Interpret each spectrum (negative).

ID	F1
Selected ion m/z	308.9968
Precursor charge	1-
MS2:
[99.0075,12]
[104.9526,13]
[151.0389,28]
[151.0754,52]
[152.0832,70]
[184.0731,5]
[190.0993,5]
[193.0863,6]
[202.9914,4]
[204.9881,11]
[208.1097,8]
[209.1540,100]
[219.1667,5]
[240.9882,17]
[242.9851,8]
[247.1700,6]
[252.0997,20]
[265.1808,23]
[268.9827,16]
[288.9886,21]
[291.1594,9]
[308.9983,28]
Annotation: Best ion formula, uncertain: C12H3F6O3-. This scan alone may not settle the call. The spectrum may be mixed. Retention 6.7 min. CE 40.

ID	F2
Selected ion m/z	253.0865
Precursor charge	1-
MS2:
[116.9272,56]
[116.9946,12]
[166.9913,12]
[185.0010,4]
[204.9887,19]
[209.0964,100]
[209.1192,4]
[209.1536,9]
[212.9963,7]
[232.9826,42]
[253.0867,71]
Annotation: Likely formula C16H14O3 ([M-H]-, ion C16H13O3-). The spectrum may be mixed. Retention 6.7 min. CE 40.

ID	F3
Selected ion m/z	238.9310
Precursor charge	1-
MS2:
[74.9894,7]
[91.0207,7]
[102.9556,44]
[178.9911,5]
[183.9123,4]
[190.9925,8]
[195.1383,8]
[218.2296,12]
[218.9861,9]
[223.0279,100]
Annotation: Likely salt cluster ion: C3H3O6ClNa3-. This scan alone may not settle the call. Estimated probability 0.92. The spectrum may be mixed. Retention 6.7 min. CE 40.

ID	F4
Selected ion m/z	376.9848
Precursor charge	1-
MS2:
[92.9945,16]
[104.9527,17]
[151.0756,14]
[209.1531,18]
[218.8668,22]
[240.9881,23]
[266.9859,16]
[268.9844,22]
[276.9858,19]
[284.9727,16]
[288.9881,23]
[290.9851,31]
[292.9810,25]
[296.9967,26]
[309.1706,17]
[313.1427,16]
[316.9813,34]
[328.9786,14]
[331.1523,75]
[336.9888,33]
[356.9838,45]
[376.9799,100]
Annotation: Neutral losses: C3H2O3 to 290.9851. The spectrum may be mixed. Retention 6.7 min. CE 40.

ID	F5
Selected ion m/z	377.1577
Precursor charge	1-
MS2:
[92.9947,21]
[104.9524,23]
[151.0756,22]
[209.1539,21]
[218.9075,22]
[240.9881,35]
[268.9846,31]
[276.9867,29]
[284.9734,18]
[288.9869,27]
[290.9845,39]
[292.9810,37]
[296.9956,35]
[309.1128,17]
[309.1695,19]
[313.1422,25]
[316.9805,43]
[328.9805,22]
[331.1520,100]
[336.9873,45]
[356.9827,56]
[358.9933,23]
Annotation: Ion formula C18H24F3O5-; adduct and structure open. Another ion of the same compound would help confirm this. Much of the strong signal is not assigned to this ion. The spectrum may be mixed. Retention 6.7 min. CE 40.

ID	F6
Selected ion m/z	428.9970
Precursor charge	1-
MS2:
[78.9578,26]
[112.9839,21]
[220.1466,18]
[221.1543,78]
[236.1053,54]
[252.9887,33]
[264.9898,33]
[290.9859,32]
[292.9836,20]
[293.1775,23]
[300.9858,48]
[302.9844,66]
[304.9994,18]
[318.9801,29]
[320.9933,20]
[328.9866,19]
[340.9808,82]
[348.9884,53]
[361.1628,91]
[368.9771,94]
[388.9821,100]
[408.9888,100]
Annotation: Neutral losses: HF to 408.9888, C2H4O2 to 368.9771. The spectrum may be mixed. Retention 6.7 min. CE 40.

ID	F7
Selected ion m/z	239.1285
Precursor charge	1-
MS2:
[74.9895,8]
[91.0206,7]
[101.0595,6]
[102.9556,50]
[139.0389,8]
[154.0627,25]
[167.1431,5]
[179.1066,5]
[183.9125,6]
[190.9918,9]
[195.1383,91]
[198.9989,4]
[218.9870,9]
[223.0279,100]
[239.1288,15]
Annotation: Best ion formula, uncertain: C13H19O4-. The call may need more than this one scan. The spectrum may be mixed. Retention 6.7 min. CE 40.

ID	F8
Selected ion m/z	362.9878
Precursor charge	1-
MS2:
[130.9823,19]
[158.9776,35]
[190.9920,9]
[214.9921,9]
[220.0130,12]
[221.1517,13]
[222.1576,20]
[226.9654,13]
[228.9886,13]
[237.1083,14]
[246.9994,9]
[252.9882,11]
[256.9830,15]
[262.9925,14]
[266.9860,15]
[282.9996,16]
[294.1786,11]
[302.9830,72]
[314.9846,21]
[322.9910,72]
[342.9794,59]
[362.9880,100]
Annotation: Neutral losses: HF to 342.9794. The spectrum may be mixed. Retention 6.7 min. CE 40.

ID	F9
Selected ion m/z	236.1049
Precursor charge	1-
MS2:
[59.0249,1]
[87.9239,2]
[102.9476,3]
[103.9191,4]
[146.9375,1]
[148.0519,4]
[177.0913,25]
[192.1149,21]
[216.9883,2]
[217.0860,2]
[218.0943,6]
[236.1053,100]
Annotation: Neutral losses: H2O to 218.0943, CO2 to 192.1149. Ranked ion formulas (unconfirmed): C11H14N3O3-, score 0.81. If right, neutral C11H15N3O3, [M-H]-. Under C11H14N3O3-: peaks explained: 218.0943 C11H12N3O2-, 192.1149 C10H14N3O-, 148.0519 C7H6N3O-. Retention 6.7 min. CE 40.

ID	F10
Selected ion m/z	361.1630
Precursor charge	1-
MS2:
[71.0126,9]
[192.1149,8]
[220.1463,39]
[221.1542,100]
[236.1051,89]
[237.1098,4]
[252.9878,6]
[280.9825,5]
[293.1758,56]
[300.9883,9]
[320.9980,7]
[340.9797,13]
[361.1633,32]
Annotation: Tentatively CC(C)(C)C1=CC(O)(CCC(=O)O)C=C(C(C)(C)C)C1=O (C17H26O4, [M-H+HCOONa]-). Another ion of the same compound would help confirm this. Estimated probability 0.63. Retention 6.7 min. CE 40.
Annotated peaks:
71.0126 C3H3O2-
221.1542 C14H21O2-
293.1758 C17H25O4- loss of CHNaO2
361.1633 precursor

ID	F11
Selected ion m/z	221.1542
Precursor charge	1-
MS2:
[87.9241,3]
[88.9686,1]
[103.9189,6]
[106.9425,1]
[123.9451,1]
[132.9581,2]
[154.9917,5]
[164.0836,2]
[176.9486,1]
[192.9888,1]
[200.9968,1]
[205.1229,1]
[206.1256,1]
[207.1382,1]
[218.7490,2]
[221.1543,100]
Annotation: Ion formula C14H21O2-; adduct and structure open. May be an in-source fragment. Retention 6.7 min. CE 40.

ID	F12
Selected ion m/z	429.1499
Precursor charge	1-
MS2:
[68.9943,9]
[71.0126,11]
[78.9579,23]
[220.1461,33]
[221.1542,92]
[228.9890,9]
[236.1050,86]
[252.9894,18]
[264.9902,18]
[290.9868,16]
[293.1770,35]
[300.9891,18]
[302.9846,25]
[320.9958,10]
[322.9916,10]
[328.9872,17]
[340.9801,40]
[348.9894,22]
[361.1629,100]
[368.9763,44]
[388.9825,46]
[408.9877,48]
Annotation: Ranked ion formulas (unconfirmed): C23H26O6P-, score 0.10. The spectrum may be mixed. Retention 6.7 min. CE 40.

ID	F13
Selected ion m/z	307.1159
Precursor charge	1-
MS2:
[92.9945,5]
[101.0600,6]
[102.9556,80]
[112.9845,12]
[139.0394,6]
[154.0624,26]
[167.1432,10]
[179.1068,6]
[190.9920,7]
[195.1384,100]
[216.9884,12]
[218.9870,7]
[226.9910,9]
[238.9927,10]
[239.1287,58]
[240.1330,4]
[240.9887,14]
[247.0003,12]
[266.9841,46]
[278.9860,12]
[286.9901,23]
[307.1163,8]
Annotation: Best ion formula, uncertain: C14H20NaO6-. Another ion of the same compound would help confirm this. Estimated probability 0.71. The spectrum may be mixed. Retention 6.7 min. CE 40.
Annotated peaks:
92.9945 C3H2NaO2-
101.0600 C5H9O2-
112.9845 C2H2NaO4-
139.0394 C7H7O3-
167.1432 C11H19O-
179.1068 C11H15O2-
195.1384 C12H19O2-
239.1287 C13H19O4- loss of CHNaO2
307.1163 precursor

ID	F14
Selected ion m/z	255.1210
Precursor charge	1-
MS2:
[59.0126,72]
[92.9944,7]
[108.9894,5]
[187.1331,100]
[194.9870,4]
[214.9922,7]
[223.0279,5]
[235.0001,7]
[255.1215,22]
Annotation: Likely formula C10H20O3 ([M-H+HCOONa]-, ion C11H20NaO5-). Another ion of the same compound would help confirm this. Estimated probability 0.82. Retention 6.7 min. CE 40.
Annotated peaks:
59.0126 C2H3O2-
92.9944 C3H2NaO2-
108.9894 C3H2NaO3-
187.1331 C10H19O3- loss of CHNaO2
255.1215 precursor

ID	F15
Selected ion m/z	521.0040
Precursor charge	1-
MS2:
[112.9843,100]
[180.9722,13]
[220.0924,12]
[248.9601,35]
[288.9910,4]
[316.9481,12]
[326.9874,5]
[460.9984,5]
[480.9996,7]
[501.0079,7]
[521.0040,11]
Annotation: Reads as inorganic or metal-containing ion. Estimated probability 0.80. The spectrum may be mixed. Retention 6.8 min. CE 40.

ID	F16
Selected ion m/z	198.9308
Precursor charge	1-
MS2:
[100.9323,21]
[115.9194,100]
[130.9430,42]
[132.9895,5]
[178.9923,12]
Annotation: Reads as inorganic or metal-containing ion. Estimated probability 0.80. Retention 6.8 min. CE 40.

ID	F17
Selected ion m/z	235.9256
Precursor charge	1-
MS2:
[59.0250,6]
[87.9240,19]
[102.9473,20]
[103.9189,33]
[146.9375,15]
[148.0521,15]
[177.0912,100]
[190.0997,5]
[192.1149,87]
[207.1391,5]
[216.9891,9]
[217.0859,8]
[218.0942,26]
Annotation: Likely iron adduct ion: FeC4H4O8-. Estimated probability 0.58. The spectrum may be mixed. Retention 6.8 min. CE 40.

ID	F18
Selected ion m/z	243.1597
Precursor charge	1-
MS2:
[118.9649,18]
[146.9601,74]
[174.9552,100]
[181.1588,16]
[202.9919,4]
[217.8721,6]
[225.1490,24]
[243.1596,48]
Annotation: [M-H]- of C13H24O4; probably Brassylic acid, O=C(O)CCCCCCCCCCCC(=O)O or a near isomer. Much of the strong signal is not assigned to this ion. The spectrum may be mixed. Retention 6.8 min. CE 40.

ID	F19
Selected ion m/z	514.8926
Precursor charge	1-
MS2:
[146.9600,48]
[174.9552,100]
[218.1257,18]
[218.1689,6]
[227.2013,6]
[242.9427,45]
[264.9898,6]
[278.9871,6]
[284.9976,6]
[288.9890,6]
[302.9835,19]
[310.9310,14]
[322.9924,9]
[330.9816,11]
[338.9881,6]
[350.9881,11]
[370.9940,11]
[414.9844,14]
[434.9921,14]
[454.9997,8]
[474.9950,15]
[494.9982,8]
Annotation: Reads as inorganic or metal-containing ion. This scan alone may not settle the call. Estimated probability 0.78. The spectrum may be mixed. Retention 6.8 min. CE 40.

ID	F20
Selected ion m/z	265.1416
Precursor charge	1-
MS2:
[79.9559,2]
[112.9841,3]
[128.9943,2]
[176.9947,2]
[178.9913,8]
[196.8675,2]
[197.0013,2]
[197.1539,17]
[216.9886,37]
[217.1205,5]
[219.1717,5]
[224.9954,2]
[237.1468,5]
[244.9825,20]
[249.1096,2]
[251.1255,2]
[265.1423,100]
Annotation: Ion formula C13H22NaO4-; adduct and structure open. Another ion of the same compound would help confirm this. The spectrum may be mixed. Retention 6.8 min. CE 40.

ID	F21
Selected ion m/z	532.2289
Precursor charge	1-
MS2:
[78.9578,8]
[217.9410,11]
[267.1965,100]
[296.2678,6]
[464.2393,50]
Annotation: Probably PE 16:1, C21H40NO8P, as [M-H+HCOONa]-. Another ion of the same compound would help confirm this. Estimated probability 0.82. Retention 6.8 min. CE 40.
Annotated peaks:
78.9578 O3P-
267.1965 C16H27O3-

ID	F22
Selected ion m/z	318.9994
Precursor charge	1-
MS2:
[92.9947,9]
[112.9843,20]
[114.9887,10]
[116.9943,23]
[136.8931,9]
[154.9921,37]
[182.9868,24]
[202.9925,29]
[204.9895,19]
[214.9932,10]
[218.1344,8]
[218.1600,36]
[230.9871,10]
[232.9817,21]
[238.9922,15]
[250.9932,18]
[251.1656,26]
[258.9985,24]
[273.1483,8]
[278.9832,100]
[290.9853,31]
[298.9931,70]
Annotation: Neutral losses: HF to 298.9931. The spectrum may be mixed. Retention 6.8 min. CE 40.

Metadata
Organism: Edwardsiella tarda
Instrument: Agilent 6470A
Strain: ATCC 15947
Treatment: exogenous L-arginine
Material: Bacterial cells
Time: 5 h
Medium: M9 minimal medium
Sample metadata: chromatography: Normal phase; Agilent ZORBAX Eclipse Plus C18 (100 x 2.1 mm, 3.5 µm)
Project: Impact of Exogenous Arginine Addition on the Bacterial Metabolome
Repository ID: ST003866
